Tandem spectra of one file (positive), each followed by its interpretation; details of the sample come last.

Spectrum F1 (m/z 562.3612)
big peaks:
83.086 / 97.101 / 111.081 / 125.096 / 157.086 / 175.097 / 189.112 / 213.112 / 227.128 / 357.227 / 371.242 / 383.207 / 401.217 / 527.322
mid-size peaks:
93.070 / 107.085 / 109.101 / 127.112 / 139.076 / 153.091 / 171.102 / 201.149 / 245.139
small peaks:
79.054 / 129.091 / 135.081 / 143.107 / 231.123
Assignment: Best ion formula, uncertain: C28H52NO10+. Retention 6.1 min.
Peaks: 79.054 = C6H7+; 83.086 = C6H11+; 93.070 = C7H9+; 97.101 = C7H13+; 107.085 = C8H11+; 109.101 = C8H13+; 111.081 = C7H11O+; 125.096 = C8H13O+; 127.112 = C8H15O+; 129.091 = C7H13O2+; 135.081 = C9H11O+; 139.076 = C8H11O2+; 143.107 = C8H15O2+; 153.091 = C9H13O2+; 157.086 = C8H13O3+; 171.102 = C9H15O3+; 175.097 = C8H15O4+; 189.112 = C9H17O4+; 201.149 = C11H21O3+; 213.112 = C11H17O4+; 227.128 = C12H19O4+; 231.123 = C11H19O5+; 245.139 = C12H21O5+; 357.227 = C19H33O6+; 371.242 = C20H35O6+; 401.217 = C20H33O8+; 527.322 = C28H47O9+ (loss of H2O + NH3)

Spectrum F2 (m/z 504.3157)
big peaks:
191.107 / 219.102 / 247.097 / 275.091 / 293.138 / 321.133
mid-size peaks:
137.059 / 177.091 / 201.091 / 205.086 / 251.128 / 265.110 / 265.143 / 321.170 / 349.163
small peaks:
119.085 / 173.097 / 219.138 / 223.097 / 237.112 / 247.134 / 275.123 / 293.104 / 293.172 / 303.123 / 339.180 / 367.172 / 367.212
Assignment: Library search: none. Formula: undetermined. By mass alone: 119.085 C9H11+. Retention 6.2 min.

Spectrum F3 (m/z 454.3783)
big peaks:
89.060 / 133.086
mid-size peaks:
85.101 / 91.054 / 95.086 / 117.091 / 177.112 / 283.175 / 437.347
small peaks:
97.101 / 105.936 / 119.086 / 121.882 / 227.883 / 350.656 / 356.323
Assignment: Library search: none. Formula: undetermined. By mass alone: 133.086 C6H13O3+, 119.086 C9H11+, 117.091 C6H13O2+, 97.101 C7H13+, 95.086 C7H11+, 91.054 C7H7+, 89.060 C4H9O2+, 85.101 C6H13+. Retention 6.3 min.

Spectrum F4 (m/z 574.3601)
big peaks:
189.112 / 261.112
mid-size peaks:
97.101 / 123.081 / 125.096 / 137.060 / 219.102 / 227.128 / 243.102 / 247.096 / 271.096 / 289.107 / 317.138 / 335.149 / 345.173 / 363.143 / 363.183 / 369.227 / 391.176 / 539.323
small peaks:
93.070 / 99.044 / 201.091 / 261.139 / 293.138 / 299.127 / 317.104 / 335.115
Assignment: Best ion formula, uncertain: C30H48N5O6+. This spectrum alone may not be enough to confirm it. Retention 6.3 min.
Candidates for C30H44N4O6 [M+NH4]+, with the chance of each: Turnagainolide B, CCC(C)C1NC(=O)C(C)NC(=O)C(C(C)C)NC(=O)CC(C=Cc2ccccc2)OC(=O)C(C(C)C)NC1=O: 0.28; not listed: 0.72
Peaks: 93.070 = C7H9+; 97.101 = C7H13+; 99.044 = C5H7O2+; 123.081 = C8H11O+; 125.096 = C8H13O+; 137.060 = C8H9O2+; 189.112 = C9H17O4+; 201.091 = C13H13O2+; 219.102 = C13H15O3+; 243.102 = C15H15O3+; 247.096 = C14H15O4+; 261.112 = C15H17O4+; 261.139 = C18H17N2+; 271.096 = C16H15O4+; 289.107 = C16H17O5+; 293.138 = C16H21O5+; 299.127 = C18H19O4+; 317.138 = C18H21O5+; 335.149 = C18H23O6+; 363.143 = C17H21N3O6+•; 539.323 = C30H43N4O5+ (loss of H2O + NH3)

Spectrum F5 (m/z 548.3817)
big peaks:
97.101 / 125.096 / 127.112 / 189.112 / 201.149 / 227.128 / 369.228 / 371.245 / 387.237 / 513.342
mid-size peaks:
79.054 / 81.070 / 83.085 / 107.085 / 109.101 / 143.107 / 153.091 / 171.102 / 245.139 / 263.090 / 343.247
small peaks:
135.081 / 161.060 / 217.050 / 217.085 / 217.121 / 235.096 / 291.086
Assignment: Best ion formula, uncertain: C28H54NO9+. Retention 6.3 min.
Peaks: 79.054 = C6H7+; 81.070 = C6H9+; 83.085 = C6H11+; 97.101 = C7H13+; 107.085 = C8H11+; 109.101 = C8H13+; 125.096 = C8H13O+; 127.112 = C8H15O+; 135.081 = C9H11O+; 143.107 = C8H15O2+; 153.091 = C9H13O2+; 161.060 = C10H9O2+; 171.102 = C9H15O3+; 189.112 = C9H17O4+; 201.149 = C11H21O3+; 217.050 = C12H9O4+; 217.085 = C13H13O3+; 217.121 = C14H17O2+; 227.128 = C12H19O4+; 235.096 = C13H15O4+; 245.139 = C12H21O5+; 343.247 = C19H35O5+; 387.237 = C20H35O7+; 513.342 = C28H49O8+ (loss of H2O + NH3)

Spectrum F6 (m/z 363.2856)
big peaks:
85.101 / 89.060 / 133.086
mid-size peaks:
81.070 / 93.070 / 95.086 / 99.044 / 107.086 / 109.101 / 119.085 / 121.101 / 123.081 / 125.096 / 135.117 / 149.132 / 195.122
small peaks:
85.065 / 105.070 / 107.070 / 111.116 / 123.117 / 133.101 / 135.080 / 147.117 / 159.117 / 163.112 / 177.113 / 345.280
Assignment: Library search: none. Formula: undetermined. By mass alone: 163.112 C11H15O+, 159.117 C12H15+, 149.132 C11H17+, 147.117 C11H15+, 135.117 C10H15+, 135.080 C9H11O+, 133.101 C10H13+, 133.086 C6H13O3+, 125.096 C8H13O+, 123.117 C9H15+, 123.081 C8H11O+, 121.101 C9H13+, 119.085 C9H11+, 109.101 C8H13+, 107.086 C8H11+, 107.070 C4H11O3+, 105.070 C8H9+, 99.044 C5H7O2+, 95.086 C7H11+, 93.070 C7H9+, 89.060 C4H9O2+, 85.101 C6H13+, 85.065 C5H9O+, 81.070 C6H9+. Retention 6.3 min.

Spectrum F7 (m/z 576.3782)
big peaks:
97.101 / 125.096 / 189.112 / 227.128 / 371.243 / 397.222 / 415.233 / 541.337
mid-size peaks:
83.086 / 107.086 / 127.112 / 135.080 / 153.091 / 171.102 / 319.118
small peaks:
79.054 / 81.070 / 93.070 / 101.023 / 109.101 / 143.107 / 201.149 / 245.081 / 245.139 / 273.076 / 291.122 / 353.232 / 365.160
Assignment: Ion C26H58NO10S+, likely [M+NH4]+ of C26H54O10S; structure open. Likely class: Organic sulfuric acids and derivatives. A better scan would help confirm this. Retention 6.3 min.
Candidates for C26H54O10S [M+NH4]+, with the chance of each: CCCCCCCCCCCCCCOCCOCCOCCOCCOCCOCCOS(=O)(=O)O: 0.43; not listed: 0.57
Peaks: 79.054 = C6H7+; 83.086 = C6H11+; 93.070 = C7H9+; 97.101 = C7H13+; 107.086 = C8H11+; 109.101 = C8H13+; 125.096 = C8H13O+; 127.112 = C8H15O+; 135.080 = C9H11O+; 143.107 = C8H15O2+; 153.091 = C9H13O2+; 171.102 = C9H15O3+; 189.112 = C9H17O4+; 201.149 = C11H21O3+; 227.128 = C12H19O4+; 245.139 = C12H21O5+

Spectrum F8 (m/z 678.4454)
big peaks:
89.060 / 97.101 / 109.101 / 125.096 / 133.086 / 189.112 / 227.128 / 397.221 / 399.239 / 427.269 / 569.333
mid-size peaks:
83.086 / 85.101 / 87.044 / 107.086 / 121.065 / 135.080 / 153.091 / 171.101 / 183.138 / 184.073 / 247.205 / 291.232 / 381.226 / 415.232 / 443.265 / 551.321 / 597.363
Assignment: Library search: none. Formula: undetermined. By mass alone: 171.101 C9H15O3+, 153.091 C9H13O2+, 135.080 C9H11O+, 133.086 C6H13O3+, 125.096 C8H13O+, 121.065 C8H9O+, 109.101 C8H13+, 107.086 C8H11+, 97.101 C7H13+, 89.060 C4H9O2+, 87.044 C4H7O2+, 85.101 C6H13+, 83.086 C6H11+. Retention 6.3 min.

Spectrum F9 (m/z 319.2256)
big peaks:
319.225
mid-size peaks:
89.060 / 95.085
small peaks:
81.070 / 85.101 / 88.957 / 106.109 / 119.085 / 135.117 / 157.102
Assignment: Best ion formula, uncertain: C20H31O3+. A better scan would help confirm this. Retention 6.3 min.
Peaks: 81.070 = C6H9+; 85.101 = C6H13+; 95.085 = C7H11+; 119.085 = C9H11+; 135.117 = C10H15+; 157.102 = C12H13+; 319.225 = C20H31O3+ precursor

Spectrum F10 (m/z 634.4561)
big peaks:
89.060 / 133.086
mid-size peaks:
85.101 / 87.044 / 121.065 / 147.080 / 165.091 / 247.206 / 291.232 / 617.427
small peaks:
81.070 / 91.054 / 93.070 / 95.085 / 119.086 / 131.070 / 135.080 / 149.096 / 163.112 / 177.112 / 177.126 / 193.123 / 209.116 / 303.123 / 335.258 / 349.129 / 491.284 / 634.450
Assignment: Tentatively Nonoxynol-9, CCCCCCCCCc1ccc(OCCOCCOCCOCCOCCOCCOCCOCCOCCO)cc1 (C33H60O10, [M+NH4]+). Retention 6.4 min.
Candidates for C33H60O10 [M+NH4]+, with the chance of each: Nonoxynol-9, CCCCCCCCCc1ccc(OCCOCCOCCOCCOCCOCCOCCOCCOCCO)cc1: 0.52; CCCCCCC(C)(C)c1ccc(OCCOCCOCCOCCOCCOCCOCCOCCOCCO)cc1: 0.08; CCC(C)CC(C)(CC)c1ccc(OCCOCCOCCOCCOCCOCCOCCOCCOCCO)cc1: 0.06; CCC(C)CCC(CC)c1ccc(OCCOCCOCCOCCOCCOCCOCCOCCOCCO)cc1: 0.06; not listed: 0.28
Peaks: 85.101 = C6H13+; 87.044 = C4H7O2+; 89.060 = C4H9O2+; 91.054 = C7H7+; 93.070 = C7H9+; 121.065 = C8H9O+; 131.070 = C6H11O3+; 133.086 = C6H13O3+; 135.080 = C9H11O+; 147.080 = C10H11O+; 149.096 = C10H13O+; 163.112 = C11H15O+; 165.091 = C10H13O2+; 177.112 = C8H17O4+; 247.206 = C17H27O+; 291.232 = C19H31O2+; 617.427 = C33H61O10+ (loss of NH3); 634.450 = C33H64NO10+ precursor

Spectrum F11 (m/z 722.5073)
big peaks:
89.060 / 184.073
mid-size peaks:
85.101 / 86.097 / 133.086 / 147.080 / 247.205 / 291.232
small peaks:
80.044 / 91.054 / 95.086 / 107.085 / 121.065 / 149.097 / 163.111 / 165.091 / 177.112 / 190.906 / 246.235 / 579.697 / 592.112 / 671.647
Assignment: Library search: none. Formula: undetermined. By mass alone: 133.086 C6H13O3+, 121.065 C8H9O+, 107.085 C8H11+, 95.086 C7H11+, 91.054 C7H7+, 89.060 C4H9O2+, 86.097 C5H12N+, 85.101 C6H13+. Retention 6.4 min.

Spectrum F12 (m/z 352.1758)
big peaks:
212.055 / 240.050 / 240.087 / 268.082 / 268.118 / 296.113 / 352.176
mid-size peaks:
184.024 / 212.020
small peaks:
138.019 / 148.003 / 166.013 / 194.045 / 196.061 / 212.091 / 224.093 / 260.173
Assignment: Best ion formula, uncertain: C18H26NO6+. Retention 6.4 min.
Peaks: 138.019 = C6H4NO3+; 166.013 = C7H4NO4+; 184.024 = C7H6NO5+; 212.020 = C8H6NO6+; 212.055 = C9H10NO5+; 240.050 = C10H10NO6+; 240.087 = C11H14NO5+; 268.082 = C12H14NO6+ (loss of C6H12); 268.118 = C13H18NO5+ (loss of C5H8O); 296.113 = C14H18NO6+ (loss of C4H8); 352.176 = C18H26NO6+ precursor

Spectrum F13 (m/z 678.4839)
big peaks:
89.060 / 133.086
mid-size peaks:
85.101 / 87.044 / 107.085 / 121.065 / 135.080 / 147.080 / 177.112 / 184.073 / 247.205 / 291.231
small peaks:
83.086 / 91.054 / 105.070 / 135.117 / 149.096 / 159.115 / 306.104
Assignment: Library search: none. Formula: undetermined. By mass alone: 149.096 C10H13O+, 135.117 C10H15+, 135.080 C9H11O+, 133.086 C6H13O3+, 121.065 C8H9O+, 107.085 C8H11+, 105.070 C8H9+, 91.054 C7H7+, 89.060 C4H9O2+, 87.044 C4H7O2+, 85.101 C6H13+, 83.086 C6H11+. Retention 6.4 min.

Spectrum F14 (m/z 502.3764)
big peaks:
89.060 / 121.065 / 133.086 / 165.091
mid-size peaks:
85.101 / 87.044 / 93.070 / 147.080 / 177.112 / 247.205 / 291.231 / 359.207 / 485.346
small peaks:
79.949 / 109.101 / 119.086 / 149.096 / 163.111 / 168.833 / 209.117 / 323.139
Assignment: Tentatively CCCCCCCCCc1ccc(OCCOCCOCCOCCOCCOCCO)cc1 or a related isomer (C27H48O7, [M+NH4]+). Likely class: Benzene and substituted derivatives. Retention 6.4 min.
Candidates for C27H48O7 [M+NH4]+, with the chance of each: CCCCCCC(C)(C)c1ccc(OCCOCCOCCOCCOCCOCCO)cc1: 0.21; CCCCCCCCCc1ccc(OCCOCCOCCOCCOCCOCCO)cc1: 0.14; not listed: 0.65
Peaks: 85.101 = C6H13+; 87.044 = C4H7O2+; 93.070 = C7H9+; 109.101 = C8H13+; 119.086 = C9H11+; 121.065 = C8H9O+; 147.080 = C10H11O+; 149.096 = C10H13O+; 163.111 = C11H15O+; 165.091 = C10H13O2+; 209.117 = C12H17O3+; 247.205 = C17H27O+; 359.207 = C18H31O7+; 485.346 = C27H49O7+ (loss of NH3)

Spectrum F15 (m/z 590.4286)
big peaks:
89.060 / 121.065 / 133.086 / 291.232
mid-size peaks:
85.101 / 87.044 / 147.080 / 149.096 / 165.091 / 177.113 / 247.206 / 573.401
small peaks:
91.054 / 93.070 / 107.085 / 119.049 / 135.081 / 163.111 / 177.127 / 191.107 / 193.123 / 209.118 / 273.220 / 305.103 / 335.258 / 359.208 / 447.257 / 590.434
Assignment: Tentatively CCCCCCCCCc1ccc(OCCOCCOCCOCCOCCOCCOCCOCCO)cc1 or a related isomer (C31H56O9, [M+NH4]+). Retention 6.4 min.
Candidates for C31H56O9 [M+NH4]+, with the chance of each: CCCCCCCCCc1ccc(OCCOCCOCCOCCOCCOCCOCCOCCO)cc1: 0.30; CCCCCCC(C)(C)c1ccc(OCCOCCOCCOCCOCCOCCOCCOCCO)cc1: 0.20; not listed: 0.50
Peaks: 85.101 = C6H13+; 87.044 = C4H7O2+; 93.070 = C7H9+; 121.065 = C8H9O+; 135.081 = C9H11O+; 147.080 = C10H11O+; 149.096 = C10H13O+; 165.091 = C10H13O2+; 209.118 = C12H17O3+; 247.206 = C17H27O+; 291.232 = C19H31O2+; 447.257 = C22H39O9+; 573.401 = C31H57O9+ (loss of NH3)

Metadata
Organism listed for the study: Homo sapiens
MS platform: Q Exactive
Extract: ethanol
Material: surface swab
Setting: house
Study: Homechem LCMS data
